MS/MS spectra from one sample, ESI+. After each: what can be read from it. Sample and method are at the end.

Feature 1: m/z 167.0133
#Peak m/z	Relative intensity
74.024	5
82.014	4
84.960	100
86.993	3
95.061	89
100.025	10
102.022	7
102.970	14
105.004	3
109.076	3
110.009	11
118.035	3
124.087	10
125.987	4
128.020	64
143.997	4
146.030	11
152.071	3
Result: Likely calcium adduct ion: CaC5H7N2O2+. This scan alone may not settle the call. Eluted at 15 s.

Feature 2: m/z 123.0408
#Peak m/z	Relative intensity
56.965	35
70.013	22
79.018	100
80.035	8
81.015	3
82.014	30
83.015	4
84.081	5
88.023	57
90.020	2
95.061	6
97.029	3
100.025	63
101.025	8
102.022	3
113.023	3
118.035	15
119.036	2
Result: Likely magnesium adduct ion: MgC4H7N2O+. This scan alone may not settle the call. Eluted at 14 s.

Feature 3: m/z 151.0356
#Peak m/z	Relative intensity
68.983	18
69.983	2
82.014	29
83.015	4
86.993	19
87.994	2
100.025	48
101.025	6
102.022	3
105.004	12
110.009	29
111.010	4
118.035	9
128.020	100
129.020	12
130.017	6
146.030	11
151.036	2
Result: Likely magnesium adduct ion: MgC5H7N2O2+. Eluted at 14 s.

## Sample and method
Species: Mus musculus
Acquired on: Q Exactive
Sample: material: feces
Dataset: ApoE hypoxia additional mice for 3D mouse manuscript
Tags: bile acids, murine
Accession: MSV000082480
